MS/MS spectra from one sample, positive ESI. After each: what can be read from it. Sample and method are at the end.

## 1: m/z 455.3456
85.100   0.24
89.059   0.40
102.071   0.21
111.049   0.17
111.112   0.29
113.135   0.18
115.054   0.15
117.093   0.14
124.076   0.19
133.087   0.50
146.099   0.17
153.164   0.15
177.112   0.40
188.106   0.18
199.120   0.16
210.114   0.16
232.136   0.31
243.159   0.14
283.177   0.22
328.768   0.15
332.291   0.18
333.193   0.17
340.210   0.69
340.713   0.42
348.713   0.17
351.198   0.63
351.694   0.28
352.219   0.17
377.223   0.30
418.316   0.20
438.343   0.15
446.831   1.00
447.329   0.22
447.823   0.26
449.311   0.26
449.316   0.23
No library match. Formula: undetermined. Fragments with one fitting formula: 115.054 C9H7+, 89.059 C4H9O2+, 85.100 C6H13+. Retention time: 7.4 min.

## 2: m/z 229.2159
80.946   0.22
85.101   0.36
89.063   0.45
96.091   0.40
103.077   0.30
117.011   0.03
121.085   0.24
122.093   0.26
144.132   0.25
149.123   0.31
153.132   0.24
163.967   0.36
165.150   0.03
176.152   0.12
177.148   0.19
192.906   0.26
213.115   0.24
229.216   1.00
The ion is C14H29O2+. This scan alone may not settle the call. Much of the strong signal is not assigned to this ion. Retention time: 7.2 min.

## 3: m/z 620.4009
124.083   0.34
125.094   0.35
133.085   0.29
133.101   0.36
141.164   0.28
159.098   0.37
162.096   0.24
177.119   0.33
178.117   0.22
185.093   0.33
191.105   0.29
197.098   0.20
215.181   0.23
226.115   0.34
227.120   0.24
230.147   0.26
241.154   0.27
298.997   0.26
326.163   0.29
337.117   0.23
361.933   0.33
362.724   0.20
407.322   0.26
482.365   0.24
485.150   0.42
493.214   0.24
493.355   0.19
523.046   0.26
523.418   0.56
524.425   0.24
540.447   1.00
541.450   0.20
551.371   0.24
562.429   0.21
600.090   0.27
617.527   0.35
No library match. Formula: undetermined. Losses from the precursor: SO3 to 540.447. Fragments with one fitting formula: 141.164 C10H21+. Retention time: 7.3 min.

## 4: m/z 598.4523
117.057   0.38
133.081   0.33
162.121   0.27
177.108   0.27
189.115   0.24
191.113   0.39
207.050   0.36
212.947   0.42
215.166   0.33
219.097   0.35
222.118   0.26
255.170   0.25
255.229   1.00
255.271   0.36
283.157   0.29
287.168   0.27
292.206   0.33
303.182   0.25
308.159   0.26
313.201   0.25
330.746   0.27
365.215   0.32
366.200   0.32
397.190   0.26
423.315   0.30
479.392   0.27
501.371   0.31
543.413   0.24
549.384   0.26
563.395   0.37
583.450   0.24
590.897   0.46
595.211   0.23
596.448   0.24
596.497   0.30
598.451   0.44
The ion is C30H64NO10+. This scan alone may not settle the call. Much of the strong signal is not assigned to this ion. Retention time: 7.2 min.

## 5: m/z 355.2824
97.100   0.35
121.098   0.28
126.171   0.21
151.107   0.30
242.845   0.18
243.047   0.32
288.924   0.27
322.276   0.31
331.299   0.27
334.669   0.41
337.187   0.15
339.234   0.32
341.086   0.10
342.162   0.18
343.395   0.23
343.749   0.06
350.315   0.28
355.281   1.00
Tentative composition C21H39O4+. This scan alone may not settle the call. Much of the strong signal is not assigned to this ion. Retention time: 7.2 min.

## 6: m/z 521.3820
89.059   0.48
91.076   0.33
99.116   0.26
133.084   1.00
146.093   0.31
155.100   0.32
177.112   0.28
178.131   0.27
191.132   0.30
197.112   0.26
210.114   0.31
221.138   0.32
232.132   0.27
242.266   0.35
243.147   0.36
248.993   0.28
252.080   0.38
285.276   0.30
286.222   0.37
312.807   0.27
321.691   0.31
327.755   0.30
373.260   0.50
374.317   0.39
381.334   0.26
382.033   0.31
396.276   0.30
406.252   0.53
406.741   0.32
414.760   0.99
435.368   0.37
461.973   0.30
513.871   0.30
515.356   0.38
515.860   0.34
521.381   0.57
Tentative composition C29H54NaO6+. This spectrum alone may not be enough to confirm it. Much of the strong signal is not assigned to this ion. Retention time: 7.3 min.

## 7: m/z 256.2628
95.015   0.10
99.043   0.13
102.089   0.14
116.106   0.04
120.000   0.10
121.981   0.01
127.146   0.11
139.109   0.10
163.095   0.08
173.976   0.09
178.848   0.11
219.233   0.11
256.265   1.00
Tentative composition C16H34NO+. This scan alone may not settle the call. Retention time: 7.3 min.

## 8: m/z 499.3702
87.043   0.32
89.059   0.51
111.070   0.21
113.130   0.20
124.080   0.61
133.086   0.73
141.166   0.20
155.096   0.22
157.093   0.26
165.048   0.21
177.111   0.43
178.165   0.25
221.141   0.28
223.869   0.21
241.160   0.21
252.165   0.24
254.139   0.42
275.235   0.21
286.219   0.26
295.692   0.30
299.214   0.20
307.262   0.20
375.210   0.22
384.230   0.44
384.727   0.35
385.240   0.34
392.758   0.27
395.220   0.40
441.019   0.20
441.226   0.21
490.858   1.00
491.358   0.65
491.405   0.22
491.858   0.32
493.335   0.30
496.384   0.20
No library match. Formula: undetermined. Fragments with one fitting formula: 89.059 C4H9O2+, 87.043 C4H7O2+. Retention time: 7.4 min.

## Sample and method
Source: Homo sapiens
MS platform: maXis
Study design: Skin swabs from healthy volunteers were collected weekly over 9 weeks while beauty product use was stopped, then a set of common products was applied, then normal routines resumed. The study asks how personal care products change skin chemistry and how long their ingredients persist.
Time: week 9
Treatment: personal products resumed
Material: skin swab, Foot
Method: C18 positive ESI, maXis Q-TOF
Clinical group: healthy
Data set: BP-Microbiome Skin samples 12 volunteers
